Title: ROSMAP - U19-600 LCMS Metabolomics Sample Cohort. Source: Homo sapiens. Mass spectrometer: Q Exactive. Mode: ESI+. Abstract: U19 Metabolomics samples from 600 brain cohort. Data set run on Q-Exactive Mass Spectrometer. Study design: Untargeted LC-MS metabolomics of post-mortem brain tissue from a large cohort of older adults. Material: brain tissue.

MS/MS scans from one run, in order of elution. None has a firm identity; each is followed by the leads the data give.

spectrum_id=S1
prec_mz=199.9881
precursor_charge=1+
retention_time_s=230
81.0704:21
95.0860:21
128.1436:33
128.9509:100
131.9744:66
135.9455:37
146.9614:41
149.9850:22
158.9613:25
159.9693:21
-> Likely inorganic or metal-containing ion.

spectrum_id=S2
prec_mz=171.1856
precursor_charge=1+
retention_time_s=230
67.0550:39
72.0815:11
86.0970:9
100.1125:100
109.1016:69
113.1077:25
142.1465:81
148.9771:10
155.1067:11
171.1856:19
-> C10H23N2+; most likely C10H22N2 as [M+H]+. No structure assigned.
Fragment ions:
m/z 171.1856 C10H23N2+ precursor
m/z 113.1077 C6H13N2+ (C4H10 lost)
m/z 100.1125 C6H14N+ (C4H9N lost)
m/z 86.0970 C5H12N+ (C5H11N lost)
m/z 72.0815 C4H10N+ (C6H13N lost)
m/z 67.0550 C5H7+ (C5H16N2 lost)

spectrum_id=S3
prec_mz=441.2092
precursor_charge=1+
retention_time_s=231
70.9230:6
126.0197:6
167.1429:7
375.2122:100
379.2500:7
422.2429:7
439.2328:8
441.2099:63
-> Ion formula C20H34NaO9+; adduct and structure open. This ion alone may not settle the call.

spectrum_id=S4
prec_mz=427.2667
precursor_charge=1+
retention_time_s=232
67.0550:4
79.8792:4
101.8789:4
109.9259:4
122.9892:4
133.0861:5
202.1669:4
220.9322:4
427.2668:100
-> Ion formula C21H40NaO7+; adduct and structure open. This ion alone may not settle the call.

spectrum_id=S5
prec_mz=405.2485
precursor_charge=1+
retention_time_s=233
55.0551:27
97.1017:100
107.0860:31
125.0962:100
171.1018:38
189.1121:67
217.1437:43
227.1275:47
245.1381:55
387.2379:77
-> Ion formula probably C20H37O8+.
Fragment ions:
m/z 387.2379 C20H35O7+ (H2O lost)
m/z 245.1381 C12H21O5+ (C8H16O3 lost)
m/z 227.1275 C12H19O4+ (C8H18O4 lost)
m/z 217.1437 C11H21O4+ (C9H16O4 lost)
m/z 189.1121 C9H17O4+
m/z 171.1018 C9H15O3+
m/z 125.0962 C8H13O+
m/z 107.0860 C8H11+
m/z 97.1017 C7H13+
m/z 55.0551 C4H7+

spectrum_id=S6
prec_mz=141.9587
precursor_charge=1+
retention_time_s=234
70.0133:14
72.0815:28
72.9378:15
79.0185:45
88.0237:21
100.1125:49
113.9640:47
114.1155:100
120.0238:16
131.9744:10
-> Likely iron adduct ion: FeC3H4NO2+. A better scan would help confirm this.

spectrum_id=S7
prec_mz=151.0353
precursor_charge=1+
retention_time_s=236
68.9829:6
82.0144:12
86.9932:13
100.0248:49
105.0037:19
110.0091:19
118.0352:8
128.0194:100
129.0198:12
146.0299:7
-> Likely magnesium adduct ion: MgC5H7N2O2+.

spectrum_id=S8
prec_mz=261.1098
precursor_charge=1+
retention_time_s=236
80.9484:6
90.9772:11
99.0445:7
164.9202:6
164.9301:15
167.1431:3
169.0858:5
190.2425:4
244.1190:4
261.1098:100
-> Ion formula C13H18NaO4+; adduct and structure open. This ion alone may not settle the call.

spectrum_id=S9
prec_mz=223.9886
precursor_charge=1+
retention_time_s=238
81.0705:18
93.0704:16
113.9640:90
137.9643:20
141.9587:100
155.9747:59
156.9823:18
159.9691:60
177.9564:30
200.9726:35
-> Likely inorganic or metal-containing ion.

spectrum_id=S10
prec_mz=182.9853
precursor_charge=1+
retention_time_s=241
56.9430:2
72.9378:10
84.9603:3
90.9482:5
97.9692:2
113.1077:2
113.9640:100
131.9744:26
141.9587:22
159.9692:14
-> Likely inorganic or metal-containing ion.

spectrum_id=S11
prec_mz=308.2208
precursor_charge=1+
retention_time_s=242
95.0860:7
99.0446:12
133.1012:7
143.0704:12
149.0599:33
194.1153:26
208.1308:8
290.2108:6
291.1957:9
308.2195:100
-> Ion formula probably C16H31NNaO3+. A better scan would help confirm this.
Fragment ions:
m/z 308.2195 C16H31NNaO3+ precursor
m/z 290.2108 C16H29NNaO2+ (H2O lost)
m/z 208.1308 C10H19NNaO2+ (C6H12O lost)
m/z 194.1153 C9H17NNaO2+ (C7H14O lost)
m/z 143.0704 C7H11O3+ (C9H20NNa lost)
m/z 133.1012 C10H13+ (C6H18NNaO3 lost)
m/z 99.0446 C5H7O2+
m/z 95.0860 C7H11+
Ranked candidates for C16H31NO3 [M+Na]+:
Gly-C14:0, CCCCCCCCCCCCCC(=O)NCC(=O)O 0.24
something else 0.76

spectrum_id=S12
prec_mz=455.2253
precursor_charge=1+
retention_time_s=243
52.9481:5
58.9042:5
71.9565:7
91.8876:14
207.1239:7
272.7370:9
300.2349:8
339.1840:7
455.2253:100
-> Ion formula C21H36NaO9+; adduct and structure open. A better scan would help confirm this.

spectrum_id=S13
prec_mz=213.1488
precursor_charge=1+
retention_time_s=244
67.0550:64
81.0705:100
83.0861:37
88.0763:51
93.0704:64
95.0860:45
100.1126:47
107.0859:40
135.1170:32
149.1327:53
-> C12H21O3+; most likely C12H20O3 as [M+H]+. No structure assigned.
Fragment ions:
m/z 149.1327 C11H17+ (CH2O2 + H2O lost)
m/z 135.1170 C10H15+ (C2H6O3 lost)
m/z 107.0859 C8H11+ (C4H10O3 lost)
m/z 95.0860 C7H11+ (C5H10O3 lost)
m/z 93.0704 C7H9+ (C5H12O3 lost)
m/z 83.0861 C6H11+ (C6H10O3 lost)
m/z 81.0705 C6H9+ (C6H12O3 lost)
m/z 67.0550 C5H7+ (C7H14O3 lost)

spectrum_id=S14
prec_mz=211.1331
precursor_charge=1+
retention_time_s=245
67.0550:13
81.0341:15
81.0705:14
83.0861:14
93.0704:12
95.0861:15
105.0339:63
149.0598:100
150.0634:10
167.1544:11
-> Ion formula C12H19O3+; adduct and structure open. A better scan would help confirm this.
Fragment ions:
m/z 149.0598 C9H9O2+ (C3H10O lost)
m/z 105.0339 C7H5O+ (C5H14O2 lost)
m/z 95.0861 C7H11+ (C5H8O3 lost)
m/z 93.0704 C7H9+ (C5H10O3 lost)
m/z 83.0861 C6H11+ (C6H8O3 lost)
m/z 81.0705 C6H9+ (C6H10O3 lost)
m/z 81.0341 C5H5O+ (C7H14O2 lost)
m/z 67.0550 C5H7+ (C7H12O3 lost)

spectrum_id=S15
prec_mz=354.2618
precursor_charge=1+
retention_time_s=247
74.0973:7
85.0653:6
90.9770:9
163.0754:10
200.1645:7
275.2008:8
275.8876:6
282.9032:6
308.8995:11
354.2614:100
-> Ion formula probably C18H37NNaO4+. This ion alone may not settle the call.

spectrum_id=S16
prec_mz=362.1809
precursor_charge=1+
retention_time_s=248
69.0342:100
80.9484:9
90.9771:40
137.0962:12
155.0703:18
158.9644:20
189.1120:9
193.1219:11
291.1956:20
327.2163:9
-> C16H28NO8+; most likely C16H24O8 as [M+NH4]+. No structure assigned.
Fragment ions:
m/z 193.1219 C12H17O2+ (C4H11NO6 lost)
m/z 189.1120 C9H17O4+ (C7H11NO4 lost)
m/z 155.0703 C8H11O3+
m/z 137.0962 C9H13O+
m/z 69.0342 C4H5O+

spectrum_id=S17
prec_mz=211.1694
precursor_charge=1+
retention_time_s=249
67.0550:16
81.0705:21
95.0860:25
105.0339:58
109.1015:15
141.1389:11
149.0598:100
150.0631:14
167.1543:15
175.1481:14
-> C13H23O2+; most likely C13H22O2 as [M+H]+. No structure assigned.

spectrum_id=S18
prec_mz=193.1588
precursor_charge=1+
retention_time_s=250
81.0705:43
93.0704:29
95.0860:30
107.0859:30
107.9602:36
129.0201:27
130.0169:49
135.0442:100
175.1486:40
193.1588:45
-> Ion formula C13H21O+; adduct and structure open. Possibly formed in the source.

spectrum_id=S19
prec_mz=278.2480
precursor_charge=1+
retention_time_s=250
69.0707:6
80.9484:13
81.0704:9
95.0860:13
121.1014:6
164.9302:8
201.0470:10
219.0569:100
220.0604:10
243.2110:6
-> Ion formula probably C18H32NO+. A better scan would help confirm this. Much of the strong signal is not assigned to this ion.

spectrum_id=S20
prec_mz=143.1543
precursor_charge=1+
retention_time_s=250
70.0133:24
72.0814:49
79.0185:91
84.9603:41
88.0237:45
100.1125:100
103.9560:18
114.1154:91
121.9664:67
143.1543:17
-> C8H19N2+; most likely C8H18N2 as [M+H]+. No structure assigned. Much of the strong signal is not assigned to this ion.

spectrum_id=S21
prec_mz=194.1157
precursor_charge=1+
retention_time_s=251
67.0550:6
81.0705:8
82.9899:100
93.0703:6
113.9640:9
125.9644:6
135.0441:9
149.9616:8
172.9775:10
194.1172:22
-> Ion formula probably C9H17NNaO2+. This ion alone may not settle the call.
Fragment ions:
m/z 194.1172 C9H17NNaO2+ precursor
m/z 93.0703 C7H9+ (C2H8NNaO2 lost)
m/z 81.0705 C6H9+ (C3H8NNaO2 lost)
m/z 67.0550 C5H7+ (C4H10NNaO2 lost)

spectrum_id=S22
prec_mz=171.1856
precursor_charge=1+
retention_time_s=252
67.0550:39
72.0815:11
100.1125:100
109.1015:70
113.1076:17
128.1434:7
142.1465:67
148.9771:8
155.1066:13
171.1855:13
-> C10H23N2+; most likely C10H22N2 as [M+H]+. No structure assigned.
Fragment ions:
m/z 171.1855 C10H23N2+ precursor
m/z 128.1434 C8H18N+ (C2H5N lost)
m/z 113.1076 C6H13N2+ (C4H10 lost)
m/z 100.1125 C6H14N+ (C4H9N lost)
m/z 72.0815 C4H10N+ (C6H13N lost)
m/z 67.0550 C5H7+ (C5H16N2 lost)

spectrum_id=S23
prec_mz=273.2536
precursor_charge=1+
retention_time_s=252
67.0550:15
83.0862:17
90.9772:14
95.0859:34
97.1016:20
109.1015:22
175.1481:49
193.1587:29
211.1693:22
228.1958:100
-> Losses from the precursor: C2H7N to 228.1958. Fragments with one fitting formula: 97.1016 C7H13+, 83.0862 C6H11+. Tentative formulas, best first: C15H33N2O2+ (53% of fragment height). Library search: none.

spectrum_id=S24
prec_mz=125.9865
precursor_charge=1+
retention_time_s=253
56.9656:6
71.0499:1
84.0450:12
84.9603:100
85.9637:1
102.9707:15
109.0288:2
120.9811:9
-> Likely calcium adduct ion: CaC3H4NO2+.

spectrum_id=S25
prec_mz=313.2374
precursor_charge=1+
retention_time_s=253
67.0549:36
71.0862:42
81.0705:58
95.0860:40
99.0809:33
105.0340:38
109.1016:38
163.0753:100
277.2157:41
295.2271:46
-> C18H33O4+; most likely C18H32O4 as [M+H]+. No structure assigned.
Fragment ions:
m/z 295.2271 C18H31O3+ (H2O lost)
m/z 163.0753 C10H11O2+ (C8H22O2 lost)
m/z 109.1016 C8H13+
m/z 105.0340 C7H5O+
m/z 99.0809 C6H11O+
m/z 95.0860 C7H11+
m/z 81.0705 C6H9+
m/z 71.0862 C5H11+
m/z 67.0549 C5H7+

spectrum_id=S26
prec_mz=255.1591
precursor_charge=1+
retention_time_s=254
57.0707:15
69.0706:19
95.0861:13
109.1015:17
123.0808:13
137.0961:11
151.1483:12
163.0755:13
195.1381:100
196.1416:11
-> C14H23O4+; most likely C14H22O4 as [M+H]+. No structure assigned.
Fragment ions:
m/z 195.1381 C12H19O2+ (C2H4O2 lost)
m/z 151.1483 C11H19+ (C3H4O4 lost)
m/z 137.0961 C9H13O+ (C5H10O3 lost)
m/z 123.0808 C8H11O+ (C6H12O3 lost)
m/z 109.1015 C8H13+ (C6H10O4 lost)
m/z 95.0861 C7H11+ (C7H12O4 lost)
m/z 69.0706 C5H9+ (C9H14O4 lost)
m/z 57.0707 C4H9+ (C10H14O4 lost)

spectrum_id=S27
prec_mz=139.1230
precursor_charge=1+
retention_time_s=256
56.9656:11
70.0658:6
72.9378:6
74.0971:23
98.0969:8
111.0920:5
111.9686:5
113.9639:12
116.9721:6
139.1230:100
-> Ion formula probably C8H15N2+. The call may need more than this one scan.
Fragment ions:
m/z 139.1230 C8H15N2+ precursor
m/z 111.0920 C6H11N2+ (C2H4 lost)
m/z 98.0969 C6H12N+ (C2H3N lost)
m/z 74.0971 C4H12N+ (C4H3N lost)
m/z 70.0658 C4H8N+ (C4H7N lost)

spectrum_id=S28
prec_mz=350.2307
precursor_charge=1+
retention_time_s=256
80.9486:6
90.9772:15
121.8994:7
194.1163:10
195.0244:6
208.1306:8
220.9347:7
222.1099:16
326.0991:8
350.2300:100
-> Ion formula C18H33NNaO4+; adduct and structure open. A better scan would help confirm this.

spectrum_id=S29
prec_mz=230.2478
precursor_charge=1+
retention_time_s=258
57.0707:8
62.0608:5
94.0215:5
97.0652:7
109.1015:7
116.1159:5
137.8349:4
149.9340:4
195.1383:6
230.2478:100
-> C14H32NO+; most likely C14H31NO as [M+H]+. No structure assigned.

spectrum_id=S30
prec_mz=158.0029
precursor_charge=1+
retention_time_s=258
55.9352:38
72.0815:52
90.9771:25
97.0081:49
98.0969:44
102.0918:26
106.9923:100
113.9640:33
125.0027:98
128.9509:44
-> No confident formula. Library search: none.

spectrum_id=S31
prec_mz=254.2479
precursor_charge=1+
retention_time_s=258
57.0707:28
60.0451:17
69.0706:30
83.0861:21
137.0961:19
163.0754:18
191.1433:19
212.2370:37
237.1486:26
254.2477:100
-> C16H32NO+; most likely C16H31NO as [M+H]+. No structure assigned.
Fragment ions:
m/z 254.2477 C16H32NO+ precursor
m/z 212.2370 C14H30N+ (C2H2O lost)
m/z 137.0961 C9H13O+ (C7H19N lost)
m/z 83.0861 C6H11+ (C10H21NO lost)
m/z 69.0706 C5H9+ (C11H23NO lost)
m/z 60.0451 C2H6NO+ (C14H26 lost)
m/z 57.0707 C4H9+ (C12H23NO lost)
Ranked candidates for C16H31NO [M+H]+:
N-tetradec-1-enylacetamide, CCCCCCCCCCCCC=CNC(C)=O 0.14
CCCCCCCCCCCCCC1CC(=O)N1 (in silico) 0.05
something else 0.81

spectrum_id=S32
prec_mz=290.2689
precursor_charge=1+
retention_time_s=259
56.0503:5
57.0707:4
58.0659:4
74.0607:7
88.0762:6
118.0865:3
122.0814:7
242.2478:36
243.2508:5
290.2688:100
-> C16H36NO3+; most likely C16H35NO3 as [M+H]+. No structure assigned. Likely class: Organonitrogen compounds.
Fragment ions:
m/z 290.2688 C16H36NO3+ precursor
m/z 242.2478 C15H32NO+ (CH4O2 lost)
m/z 122.0814 C4H12NO3+ (C12H24 lost)
m/z 118.0865 C5H12NO2+ (C11H24O lost)
m/z 88.0762 C4H10NO+
m/z 74.0607 C3H8NO+
m/z 58.0659 C3H8N+
m/z 57.0707 C4H9+
m/z 56.0503 C3H6N+
Ranked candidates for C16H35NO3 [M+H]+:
N,N-bis(2-hydroxyethyl)dodecan-1-amine oxide, CCCCCCCCCCCC[N+]([O-])(CCO)CCO 0.49
something else 0.51

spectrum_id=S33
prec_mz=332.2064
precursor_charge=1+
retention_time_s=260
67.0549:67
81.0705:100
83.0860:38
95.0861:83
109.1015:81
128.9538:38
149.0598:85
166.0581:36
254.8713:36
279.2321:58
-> Fragments with one fitting formula: 109.1015 C8H13+, 95.0861 C7H11+, 83.0860 C6H11+, 81.0705 C6H9+. No confident formula. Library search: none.

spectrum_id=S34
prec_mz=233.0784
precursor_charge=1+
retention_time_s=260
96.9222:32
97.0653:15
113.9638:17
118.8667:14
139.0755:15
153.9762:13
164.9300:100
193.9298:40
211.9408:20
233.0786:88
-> Likely inorganic or metal-containing ion. A better scan would help confirm this.
